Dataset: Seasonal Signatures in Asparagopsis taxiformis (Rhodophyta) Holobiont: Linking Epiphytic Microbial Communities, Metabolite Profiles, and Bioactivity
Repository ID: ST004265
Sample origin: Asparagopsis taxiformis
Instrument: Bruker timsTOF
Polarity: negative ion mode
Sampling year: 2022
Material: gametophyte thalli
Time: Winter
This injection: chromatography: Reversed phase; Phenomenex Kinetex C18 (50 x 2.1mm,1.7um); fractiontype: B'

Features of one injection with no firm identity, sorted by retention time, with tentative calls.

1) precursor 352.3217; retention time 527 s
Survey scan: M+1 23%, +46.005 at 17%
TOP [>60%]: 334.3127 [C22H40NO- loss of H2O]
HIGH [25-60%]: 305.1957
MID [5-25%]: 335.3113 235.1201
Interpretation: Composition C22H42NO2-; not identified further. This scan alone may not settle the call. Estimated probability 0.94.

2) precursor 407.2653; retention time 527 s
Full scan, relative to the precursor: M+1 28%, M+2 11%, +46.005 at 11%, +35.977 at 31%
TOP [>60%]: 389.2550 [C20H37O7- loss of H2O]
HIGH [25-60%]: 390.2612
MID [5-25%]: 407.2637 [C20H39O8- precursor]
Interpretation: Ion formula probably C20H39O8-. This scan alone may not settle the call. Estimated probability 0.82.

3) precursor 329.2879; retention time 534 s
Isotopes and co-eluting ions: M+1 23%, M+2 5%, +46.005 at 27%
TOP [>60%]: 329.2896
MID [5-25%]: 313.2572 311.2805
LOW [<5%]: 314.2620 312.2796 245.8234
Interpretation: Ion formula probably C20H41OS-. This scan alone may not settle the call.

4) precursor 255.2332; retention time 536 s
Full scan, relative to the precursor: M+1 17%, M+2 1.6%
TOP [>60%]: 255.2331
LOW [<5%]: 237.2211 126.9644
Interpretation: Composition C16H31O2-; not identified further. This scan alone may not settle the call.

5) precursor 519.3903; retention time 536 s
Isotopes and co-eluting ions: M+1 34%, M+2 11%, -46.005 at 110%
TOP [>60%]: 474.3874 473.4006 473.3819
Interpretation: Composition C28H55O8-; not identified further. This scan alone may not settle the call. Much of the strong signal is not assigned to this ion.

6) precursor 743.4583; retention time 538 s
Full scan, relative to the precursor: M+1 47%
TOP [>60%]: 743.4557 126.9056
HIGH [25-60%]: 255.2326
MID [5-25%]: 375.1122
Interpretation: Ion formula probably C39H67O13-. This scan alone may not settle the call. Much of the strong signal is not assigned to this ion.

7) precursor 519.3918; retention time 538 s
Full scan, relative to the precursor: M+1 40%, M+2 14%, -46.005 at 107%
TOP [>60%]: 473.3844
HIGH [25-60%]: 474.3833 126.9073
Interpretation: Ion formula probably C28H55O8-. Much of the strong signal is not assigned to this ion.

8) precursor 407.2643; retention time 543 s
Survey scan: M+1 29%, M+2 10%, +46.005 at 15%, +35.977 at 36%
TOP [>60%]: 389.2544 [C20H37O7- loss of H2O]
HIGH [25-60%]: 407.2670 [C20H39O8- precursor]
MID [5-25%]: 390.2575 299.4170 177.4071
Interpretation: Composition C20H39O8-; not identified further. This scan alone may not settle the call. Estimated probability 0.91.

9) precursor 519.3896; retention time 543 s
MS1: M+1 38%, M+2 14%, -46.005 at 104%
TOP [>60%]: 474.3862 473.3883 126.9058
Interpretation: Composition C28H55O8-; not identified further. This scan alone may not settle the call. Much of the strong signal is not assigned to this ion.

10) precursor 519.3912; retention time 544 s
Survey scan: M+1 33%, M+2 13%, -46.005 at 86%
TOP [>60%]: 473.3832 [C27H53O6- loss of CH2O2]
HIGH [25-60%]: 474.3860 126.9060
Interpretation: Ion formula probably C28H55O8-. Estimated probability 0.60.

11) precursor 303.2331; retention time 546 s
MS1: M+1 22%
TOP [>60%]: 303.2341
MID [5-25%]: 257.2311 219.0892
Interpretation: Ion formula probably C20H31O2-. This scan alone may not settle the call.

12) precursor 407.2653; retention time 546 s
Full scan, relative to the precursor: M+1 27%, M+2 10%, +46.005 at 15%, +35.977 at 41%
TOP [>60%]: 389.2553 [C20H37O7- loss of H2O]
HIGH [25-60%]: 407.2645 [C20H39O8- precursor] 390.2577
MID [5-25%]: 391.2343 [C19H35O8- loss of CH4] 284.2566 272.8582 126.9045
Interpretation: Composition C20H39O8-; not identified further. This scan alone may not settle the call. Estimated probability 0.91.

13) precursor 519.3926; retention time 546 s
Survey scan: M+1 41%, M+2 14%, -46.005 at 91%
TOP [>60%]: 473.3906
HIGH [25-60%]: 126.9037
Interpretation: Composition C28H55O8-; not identified further. This scan alone may not settle the call.

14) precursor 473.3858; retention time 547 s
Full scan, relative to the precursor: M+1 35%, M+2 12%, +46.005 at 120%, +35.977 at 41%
TOP [>60%]: 473.3869 [C27H53O6- precursor]
MID [5-25%]: 387.2738 [C21H39O6- loss of C6H14] 219.0870 [C9H15O6-] 126.9052
Interpretation: Ion formula probably C27H53O6-. Another ion of the same compound would help confirm this. Estimated probability 0.79.

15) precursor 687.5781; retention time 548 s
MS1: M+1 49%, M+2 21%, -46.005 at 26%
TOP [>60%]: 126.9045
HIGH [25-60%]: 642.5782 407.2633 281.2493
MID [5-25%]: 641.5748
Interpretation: Reads as inorganic or metal-containing ion. Estimated probability 0.80.

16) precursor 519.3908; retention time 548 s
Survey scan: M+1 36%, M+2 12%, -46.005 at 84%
TOP [>60%]: 473.3842 [C27H53O6- loss of CH2O2]
MID [5-25%]: 475.3864 126.9050
Interpretation: Ion formula probably C28H55O8-. Estimated probability 0.60.

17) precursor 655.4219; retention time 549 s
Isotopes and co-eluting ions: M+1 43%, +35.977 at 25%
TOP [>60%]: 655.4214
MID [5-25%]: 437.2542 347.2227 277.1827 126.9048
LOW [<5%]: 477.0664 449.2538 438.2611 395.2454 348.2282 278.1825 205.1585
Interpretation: Ion C39H59O8-, likely [M-H]- of C39H60O8; structure open.

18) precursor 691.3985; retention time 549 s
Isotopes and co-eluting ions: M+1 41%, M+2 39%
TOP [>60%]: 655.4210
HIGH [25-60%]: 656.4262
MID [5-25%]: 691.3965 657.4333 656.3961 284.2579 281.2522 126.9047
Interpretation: Composition C39H60ClO8-; not identified further. Another ion of the same compound would help confirm this.

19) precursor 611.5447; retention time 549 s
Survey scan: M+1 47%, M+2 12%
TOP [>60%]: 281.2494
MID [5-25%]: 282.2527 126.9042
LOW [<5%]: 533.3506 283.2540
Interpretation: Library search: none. Ranked ion formulas (unconfirmed): C38H75O3S- (43% of fragment height).

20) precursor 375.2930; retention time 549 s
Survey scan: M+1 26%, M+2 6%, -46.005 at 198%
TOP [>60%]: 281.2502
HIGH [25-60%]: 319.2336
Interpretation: Ion formula probably C21H43O3S-. Another ion of the same compound would help confirm this.

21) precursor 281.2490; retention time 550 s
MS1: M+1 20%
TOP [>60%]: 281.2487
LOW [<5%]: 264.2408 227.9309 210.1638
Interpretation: Composition C18H33O2-; not identified further. This scan alone may not settle the call.

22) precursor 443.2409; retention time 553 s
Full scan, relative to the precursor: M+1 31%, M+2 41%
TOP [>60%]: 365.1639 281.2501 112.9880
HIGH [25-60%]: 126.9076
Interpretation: Ion formula probably C20H40ClO8-. Another ion of the same compound would help confirm this.

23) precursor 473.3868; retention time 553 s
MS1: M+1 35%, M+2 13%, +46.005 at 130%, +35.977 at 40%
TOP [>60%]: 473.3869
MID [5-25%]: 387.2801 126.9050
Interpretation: Ion formula probably C27H53O6-. Another ion of the same compound would help confirm this.

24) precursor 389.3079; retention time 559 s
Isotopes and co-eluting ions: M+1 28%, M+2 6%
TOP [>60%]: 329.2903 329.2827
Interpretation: Composition C25H41O3-; not identified further. This scan alone may not settle the call. Much of the strong signal is not assigned to this ion.

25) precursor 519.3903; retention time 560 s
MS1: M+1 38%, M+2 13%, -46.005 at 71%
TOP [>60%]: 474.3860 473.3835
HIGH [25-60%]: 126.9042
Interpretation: Ion formula probably C28H55O8-. Much of the strong signal is not assigned to this ion.

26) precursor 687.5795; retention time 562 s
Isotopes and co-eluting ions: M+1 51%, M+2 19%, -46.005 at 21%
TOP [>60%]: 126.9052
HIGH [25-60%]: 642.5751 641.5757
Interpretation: Ion formula probably C40H79O8-. This scan alone may not settle the call. Much of the strong signal is not assigned to this ion.

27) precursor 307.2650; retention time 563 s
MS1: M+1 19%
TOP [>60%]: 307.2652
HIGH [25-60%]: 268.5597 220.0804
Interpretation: Ion formula probably C20H35O2-. This scan alone may not settle the call.

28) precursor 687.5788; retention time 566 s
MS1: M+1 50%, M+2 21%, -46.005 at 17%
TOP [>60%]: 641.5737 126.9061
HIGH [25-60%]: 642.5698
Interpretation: Ion formula probably C40H79O8-. This scan alone may not settle the call. Much of the strong signal is not assigned to this ion.

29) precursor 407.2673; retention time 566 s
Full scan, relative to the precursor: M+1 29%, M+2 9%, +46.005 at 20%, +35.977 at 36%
TOP [>60%]: 389.2557 [C20H37O7- loss of H2O]
HIGH [25-60%]: 407.2656 [C20H39O8- precursor]
MID [5-25%]: 390.2588
Interpretation: Ion formula probably C20H39O8-. This scan alone may not settle the call. Estimated probability 0.79.
